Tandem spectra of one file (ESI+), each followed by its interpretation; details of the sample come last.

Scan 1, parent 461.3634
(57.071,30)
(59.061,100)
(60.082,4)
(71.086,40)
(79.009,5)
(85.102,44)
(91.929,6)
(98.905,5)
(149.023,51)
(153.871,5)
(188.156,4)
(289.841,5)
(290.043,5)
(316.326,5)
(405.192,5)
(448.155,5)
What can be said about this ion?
The ion is C29H49O4+. This scan alone may not settle the call. It comes off at 649 s.
Peaks:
- 57.071 = C4H9+
- 71.086 = C5H11+
- 85.102 = C6H13+
- 149.023 = C8H5O3+

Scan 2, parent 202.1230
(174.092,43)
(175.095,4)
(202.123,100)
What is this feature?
[M+H]+ of C13H15NO; best candidate, uncertain: 6-ethoxy-2,4-dimethylquinoline, CCOc1ccc2nc(C)cc(C)c2c1. It comes off at 626 s.
Ranked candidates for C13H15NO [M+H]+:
- 6-ethoxy-2,4-dimethylquinoline, CCOc1ccc2nc(C)cc(C)c2c1: 66%
- other: 34%
Peaks:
- 174.092 = C11H12NO+ (loss of C2H4)
- 202.123 = C13H16NO+ (precursor)

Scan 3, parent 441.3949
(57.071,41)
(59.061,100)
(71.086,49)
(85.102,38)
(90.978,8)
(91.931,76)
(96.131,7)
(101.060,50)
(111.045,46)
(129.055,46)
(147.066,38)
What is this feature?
Likely formula C27H52O4 ([M+H]+, ion C27H53O4+). Class: Fatty Acyls. It comes off at 615 s.
Ranked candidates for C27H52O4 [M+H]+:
- CCCCCCCCCCCCCOC(=O)CCCCC(=O)OCCCCCCCC (in silico): 14%
- other: 86%
Peaks:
- 57.071 = C4H9+
- 71.086 = C5H11+
- 85.102 = C6H13+
- 101.060 = C5H9O2+
- 111.045 = C6H7O2+
- 129.055 = C6H9O3+
- 147.066 = C6H11O4+

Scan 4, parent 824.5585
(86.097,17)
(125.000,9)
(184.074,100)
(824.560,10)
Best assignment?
Probably PC 36:2, C44H84NO8P, as [M+K]+. This ion alone may not settle the call. It comes off at 657 s.
Peaks:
- 86.097 = C5H12N+
- 824.560 = C44H84KNO8P+ (precursor)

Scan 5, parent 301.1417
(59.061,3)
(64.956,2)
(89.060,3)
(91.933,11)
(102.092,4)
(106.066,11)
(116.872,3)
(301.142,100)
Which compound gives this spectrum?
Low-mass fragments fit 106.066 C7H8N+, 89.060 C4H9O2+, 59.061 C2H7N2+. It comes off at 649 s.

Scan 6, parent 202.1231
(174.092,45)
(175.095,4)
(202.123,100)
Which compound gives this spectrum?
[M+H]+ of C13H15NO; best candidate, uncertain: 6-ethoxy-2,4-dimethylquinoline, CCOc1ccc2nc(C)cc(C)c2c1. It comes off at 660 s.
Ranked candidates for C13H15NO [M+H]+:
- 6-ethoxy-2,4-dimethylquinoline, CCOc1ccc2nc(C)cc(C)c2c1: 66%
- other: 34%
Peaks:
- 174.092 = C11H12NO+ (loss of C2H4)
- 202.123 = C13H16NO+ (precursor)

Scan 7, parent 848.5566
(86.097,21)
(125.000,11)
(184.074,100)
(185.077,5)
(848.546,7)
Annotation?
Tentatively the lipid PC 38:4 (C46H84NO8P, [M+K]+). This ion alone may not settle the call. It comes off at 625 s.
Peaks:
- 86.097 = C5H12N+

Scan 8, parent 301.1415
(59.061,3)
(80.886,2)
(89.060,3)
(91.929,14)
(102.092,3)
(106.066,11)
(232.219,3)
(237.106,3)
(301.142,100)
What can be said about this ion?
Low-mass fragments fit 106.066 C7H8N+, 89.060 C4H9O2+, 59.061 C2H7N2+. It comes off at 631 s.

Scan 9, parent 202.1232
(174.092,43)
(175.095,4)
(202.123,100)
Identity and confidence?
[M+H]+ of C13H15NO; best candidate, uncertain: 6-ethoxy-2,4-dimethylquinoline, CCOc1ccc2nc(C)cc(C)c2c1. It comes off at 652 s.
Ranked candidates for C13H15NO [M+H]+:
- 6-ethoxy-2,4-dimethylquinoline, CCOc1ccc2nc(C)cc(C)c2c1: 66%
- other: 34%
Peaks:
- 174.092 = C11H12NO+ (loss of C2H4)
- 202.123 = C13H16NO+ (precursor)

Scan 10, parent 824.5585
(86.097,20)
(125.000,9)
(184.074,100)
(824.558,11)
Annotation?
Ion formula probably C44H84KNO8P+. This ion alone may not settle the call. It comes off at 638 s.
Peaks:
- 86.097 = C5H12N+
- 824.558 = C44H84KNO8P+ (precursor)

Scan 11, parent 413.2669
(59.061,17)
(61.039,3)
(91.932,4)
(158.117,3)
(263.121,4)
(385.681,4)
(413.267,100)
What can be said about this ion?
The ion is C24H38NaO4+. This scan alone may not settle the call. It comes off at 656 s.

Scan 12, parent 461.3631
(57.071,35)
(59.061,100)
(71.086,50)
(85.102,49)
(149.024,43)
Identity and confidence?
The ion is C29H49O4+. It comes off at 621 s.
Peaks:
- 57.071 = C4H9+
- 71.086 = C5H11+
- 85.102 = C6H13+
- 149.024 = C8H5O3+

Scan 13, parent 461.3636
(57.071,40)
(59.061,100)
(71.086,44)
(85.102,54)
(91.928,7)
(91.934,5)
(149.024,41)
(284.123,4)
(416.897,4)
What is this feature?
The ion is C29H49O4+. It comes off at 640 s.
Peaks:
- 57.071 = C4H9+
- 71.086 = C5H11+
- 85.102 = C6H13+
- 149.024 = C8H5O3+

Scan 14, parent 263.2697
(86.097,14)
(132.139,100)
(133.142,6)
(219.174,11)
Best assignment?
Ion formula probably C14H35N2O2+. It comes off at 644 s.
Peaks:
- 86.097 = C5H12N+
- 132.139 = C7H18NO+

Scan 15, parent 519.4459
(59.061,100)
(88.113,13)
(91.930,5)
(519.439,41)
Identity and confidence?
Low-mass fragments fit 88.113 C5H14N+, 59.061 C2H7N2+. It comes off at 654 s.

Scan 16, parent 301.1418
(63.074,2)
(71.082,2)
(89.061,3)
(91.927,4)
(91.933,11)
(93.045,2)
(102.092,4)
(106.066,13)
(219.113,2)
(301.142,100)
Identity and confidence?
Low-mass fragments fit 106.066 C7H8N+, 89.061 C4H9O2+. It comes off at 640 s.

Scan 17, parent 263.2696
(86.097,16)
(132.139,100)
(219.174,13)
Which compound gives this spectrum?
Ion formula probably C14H35N2O2+. It comes off at 654 s.
Peaks:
- 86.097 = C5H12N+
- 132.139 = C7H18NO+

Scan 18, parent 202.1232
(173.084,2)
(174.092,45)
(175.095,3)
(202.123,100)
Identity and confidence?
[M+H]+ of C13H15NO; best candidate, uncertain: 6-ethoxy-2,4-dimethylquinoline, CCOc1ccc2nc(C)cc(C)c2c1. It comes off at 618 s.
Ranked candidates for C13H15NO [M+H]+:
- 6-ethoxy-2,4-dimethylquinoline, CCOc1ccc2nc(C)cc(C)c2c1: 66%
- other: 34%
Peaks:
- 174.092 = C11H12NO+ (loss of C2H4)
- 202.123 = C13H16NO+ (precursor)

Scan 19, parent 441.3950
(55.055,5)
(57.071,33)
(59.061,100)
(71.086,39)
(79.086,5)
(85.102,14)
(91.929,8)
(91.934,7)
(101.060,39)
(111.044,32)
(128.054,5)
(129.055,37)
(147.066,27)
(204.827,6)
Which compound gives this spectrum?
Likely formula C27H52O4 ([M+H]+, ion C27H53O4+). It comes off at 624 s.
Ranked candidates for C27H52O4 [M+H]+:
- CCCCCCCCCCCCCOC(=O)CCCCC(=O)OCCCCCCCC (in silico): 14%
- other: 86%
Peaks:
- 55.055 = C4H7+
- 57.071 = C4H9+
- 71.086 = C5H11+
- 85.102 = C6H13+
- 101.060 = C5H9O2+
- 111.044 = C6H7O2+
- 129.055 = C6H9O3+
- 147.066 = C6H11O4+

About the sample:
Species: Homo sapiens
MS platform: Q-Exactive
Preparation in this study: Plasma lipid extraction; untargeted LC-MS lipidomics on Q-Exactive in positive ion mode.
Clinical group: normal control
Method: positive mode LC-MS, Q-Exactive
Material: plasma
Data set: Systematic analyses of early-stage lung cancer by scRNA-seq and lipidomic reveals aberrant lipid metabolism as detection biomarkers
